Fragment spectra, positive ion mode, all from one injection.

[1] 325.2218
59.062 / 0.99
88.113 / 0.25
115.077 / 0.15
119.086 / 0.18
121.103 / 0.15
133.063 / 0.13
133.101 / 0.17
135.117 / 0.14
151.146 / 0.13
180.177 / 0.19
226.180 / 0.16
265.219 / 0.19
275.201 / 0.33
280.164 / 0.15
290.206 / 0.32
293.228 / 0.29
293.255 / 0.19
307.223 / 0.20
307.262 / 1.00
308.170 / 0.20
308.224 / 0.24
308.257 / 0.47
Losses from the precursor: C2H7N to 280.164. Small ions: 135.117 C10H15+, 133.101 C10H13+, 119.086 C9H11+, 115.077 C6H11O2+, 88.113 C5H14N+. Formula: undetermined. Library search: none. Eluted at 72 s.

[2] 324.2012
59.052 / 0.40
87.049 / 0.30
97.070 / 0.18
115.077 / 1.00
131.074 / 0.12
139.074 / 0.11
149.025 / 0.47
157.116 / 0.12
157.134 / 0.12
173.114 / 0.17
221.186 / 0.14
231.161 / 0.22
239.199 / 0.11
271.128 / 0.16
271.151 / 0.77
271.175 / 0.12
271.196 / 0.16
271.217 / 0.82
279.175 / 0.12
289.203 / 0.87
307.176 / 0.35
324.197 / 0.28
Best ion formula, uncertain: C14H30NO7+. The call may need more than this one scan. Some main peaks are unassigned, so the spectrum may be mixed. Eluted at 105 s.

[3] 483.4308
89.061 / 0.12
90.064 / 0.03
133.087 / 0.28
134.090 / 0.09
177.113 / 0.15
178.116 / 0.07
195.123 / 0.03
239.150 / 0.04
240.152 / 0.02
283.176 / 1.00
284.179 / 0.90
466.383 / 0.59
Small ions: 133.087 C6H13O3+, 89.061 C4H9O2+. Often a marker: 133.087 (polyethylene glycol unit); isomers are possible. Formula: undetermined. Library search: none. Eluted at 121 s.

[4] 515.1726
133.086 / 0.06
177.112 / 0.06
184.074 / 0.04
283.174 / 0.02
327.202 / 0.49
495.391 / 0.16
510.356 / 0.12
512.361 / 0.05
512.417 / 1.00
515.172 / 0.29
Best ion formula, uncertain: C22H38KO7P2+. Another ion of the same compound would help confirm this. Some main peaks are unassigned, so the spectrum may be mixed. Eluted at 101 s.

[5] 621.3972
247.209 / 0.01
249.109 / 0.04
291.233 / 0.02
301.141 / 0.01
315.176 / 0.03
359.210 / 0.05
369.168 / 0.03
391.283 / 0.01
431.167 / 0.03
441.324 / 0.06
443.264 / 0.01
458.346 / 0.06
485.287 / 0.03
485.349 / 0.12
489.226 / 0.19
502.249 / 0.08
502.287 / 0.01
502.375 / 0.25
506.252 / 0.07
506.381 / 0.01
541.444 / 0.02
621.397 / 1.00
Best ion formula, uncertain: C30H62KO10+. Another ion of the same compound would help confirm this. Eluted at 89 s.

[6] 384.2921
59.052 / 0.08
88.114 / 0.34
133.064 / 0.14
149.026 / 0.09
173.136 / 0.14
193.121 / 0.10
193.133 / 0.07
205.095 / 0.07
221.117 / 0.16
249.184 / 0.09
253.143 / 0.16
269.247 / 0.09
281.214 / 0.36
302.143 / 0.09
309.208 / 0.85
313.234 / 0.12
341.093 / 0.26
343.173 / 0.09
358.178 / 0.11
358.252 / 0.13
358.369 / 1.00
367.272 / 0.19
Formula: undetermined. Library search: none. Eluted at 77 s.

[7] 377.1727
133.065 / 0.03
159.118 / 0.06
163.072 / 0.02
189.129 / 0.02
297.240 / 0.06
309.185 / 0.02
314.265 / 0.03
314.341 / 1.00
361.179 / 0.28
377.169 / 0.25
Best ion formula, uncertain: C22H26NaO4+. Another ion of the same compound would help confirm this. Some main peaks are unassigned, so the spectrum may be mixed. Eluted at 90 s.

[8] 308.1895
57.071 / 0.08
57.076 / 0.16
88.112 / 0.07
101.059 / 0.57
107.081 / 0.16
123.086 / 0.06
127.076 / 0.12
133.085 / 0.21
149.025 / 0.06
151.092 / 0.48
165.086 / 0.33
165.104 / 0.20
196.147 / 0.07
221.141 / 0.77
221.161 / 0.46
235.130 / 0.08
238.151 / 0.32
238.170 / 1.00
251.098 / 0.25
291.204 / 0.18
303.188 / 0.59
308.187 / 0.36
Small ions: 107.081 C3H11N2O2+, 88.112 C5H14N+, 57.071 C4H9+. Formula: undetermined. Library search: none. Eluted at 90 s.

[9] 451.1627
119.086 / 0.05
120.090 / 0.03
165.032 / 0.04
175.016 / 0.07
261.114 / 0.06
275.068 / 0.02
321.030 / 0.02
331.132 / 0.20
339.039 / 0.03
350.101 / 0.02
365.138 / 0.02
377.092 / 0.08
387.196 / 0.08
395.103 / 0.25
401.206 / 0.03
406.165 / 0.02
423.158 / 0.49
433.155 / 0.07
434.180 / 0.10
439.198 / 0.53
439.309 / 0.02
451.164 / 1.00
Losses from the precursor: H2O to 433.155, C4H8 to 395.103. Small ions: 119.086 C9H11+. Formula: undetermined. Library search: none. Eluted at 55 s.

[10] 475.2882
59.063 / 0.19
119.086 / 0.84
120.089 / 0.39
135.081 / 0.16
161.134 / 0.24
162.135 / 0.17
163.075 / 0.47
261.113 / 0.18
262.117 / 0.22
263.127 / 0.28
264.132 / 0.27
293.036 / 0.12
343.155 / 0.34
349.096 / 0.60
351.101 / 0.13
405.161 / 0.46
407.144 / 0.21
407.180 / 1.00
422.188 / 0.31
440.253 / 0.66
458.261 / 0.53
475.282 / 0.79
Losses from the precursor: NH3 to 458.261, H2O + NH3 to 440.253. Small ions: 135.081 C9H11O+, 119.086 C9H11+. Formula: undetermined. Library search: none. Eluted at 60 s.

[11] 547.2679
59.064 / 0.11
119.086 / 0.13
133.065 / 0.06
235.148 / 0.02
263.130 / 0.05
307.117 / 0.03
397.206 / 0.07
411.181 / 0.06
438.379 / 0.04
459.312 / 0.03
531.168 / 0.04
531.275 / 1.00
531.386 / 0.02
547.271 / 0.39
Ranked ion formulas (unconfirmed): C29H40KN4O4+ (score 0.64, explains 74%). Top candidate: [M+K]+ of C29H40N4O4. If C29H40KN4O4+: fragments: 411.181 C20H28KN4O3+, 397.206 C25H30KN2+, 133.065 C9H9O+, 119.086 C9H11+. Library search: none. Eluted at 130 s.

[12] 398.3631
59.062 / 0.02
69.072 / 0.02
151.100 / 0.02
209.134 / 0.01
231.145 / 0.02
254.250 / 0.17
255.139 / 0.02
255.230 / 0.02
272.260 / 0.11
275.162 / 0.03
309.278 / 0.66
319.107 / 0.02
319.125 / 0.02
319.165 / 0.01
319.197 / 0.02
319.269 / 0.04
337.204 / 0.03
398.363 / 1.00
Likely formula C24H47NO3 ([M+H]+, ion C24H48NO3+). Confidence 0.78. Eluted at 111 s.
Ranked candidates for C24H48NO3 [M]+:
  CCCCCCCCC=CCCCCCCCC(=O)OCC[N+](C)(C)CCO: 15%
  other: 85%
Peak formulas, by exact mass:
  254.250 = C16H32NO+
  272.260 = C16H34NO2+
  309.278 = C20H37O2+
  398.363 = C24H48NO3+ (precursor)

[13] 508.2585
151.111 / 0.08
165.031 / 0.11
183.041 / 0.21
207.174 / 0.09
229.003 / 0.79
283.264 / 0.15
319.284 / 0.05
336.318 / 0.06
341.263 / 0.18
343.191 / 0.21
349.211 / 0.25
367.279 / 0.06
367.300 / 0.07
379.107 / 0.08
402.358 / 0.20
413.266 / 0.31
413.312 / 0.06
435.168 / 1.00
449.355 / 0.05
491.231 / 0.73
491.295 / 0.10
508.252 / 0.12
Best ion formula, uncertain: C23H44NO7P2+. Confidence 0.57. Eluted at 109 s.
Peak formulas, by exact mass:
  165.031 = C5H10O4P+
  207.174 = C14H23O+
  229.003 = C5H11O6P2+
  283.264 = C18H35O2+
  319.284 = C18H39O4+
  379.107 = C15H25O7P2+
  435.168 = C19H33O7P2+
  491.231 = C23H41O7P2+

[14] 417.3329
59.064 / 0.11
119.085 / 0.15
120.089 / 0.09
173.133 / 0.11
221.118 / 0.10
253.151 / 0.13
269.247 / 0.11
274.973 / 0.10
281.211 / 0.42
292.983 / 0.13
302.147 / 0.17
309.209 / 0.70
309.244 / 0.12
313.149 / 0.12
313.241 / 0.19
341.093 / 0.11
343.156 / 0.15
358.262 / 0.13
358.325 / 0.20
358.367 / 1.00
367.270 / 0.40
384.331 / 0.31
Losses from the precursor: C3H9N to 358.262. Small ions: 173.133 C13H17+. Formula: undetermined. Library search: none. Eluted at 77 s.

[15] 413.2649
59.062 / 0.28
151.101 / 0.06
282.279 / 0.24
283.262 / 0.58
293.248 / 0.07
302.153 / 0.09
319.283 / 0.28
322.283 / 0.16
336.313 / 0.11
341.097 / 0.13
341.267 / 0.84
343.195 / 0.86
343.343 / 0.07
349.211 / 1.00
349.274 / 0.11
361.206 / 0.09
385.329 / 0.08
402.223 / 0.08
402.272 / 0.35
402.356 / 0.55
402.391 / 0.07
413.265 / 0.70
Best ion formula, uncertain: C24H38NaO4+. Eluted at 109 s.

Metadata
Sample origin: Mus musculus
Genotype: ABCA1/ABCG1 double knockout, macrophage specific (LysM Cre)
Method: QTOF positive mode
Sex: female
Material: retinal tissue
Time: 1 year old
Dataset: Metabolomics Workbench ST000681 - GNPS - Retinal tissue knockout to study efflux of cholesterol (AGCA1/G1 double KO - TY and LysM cre)
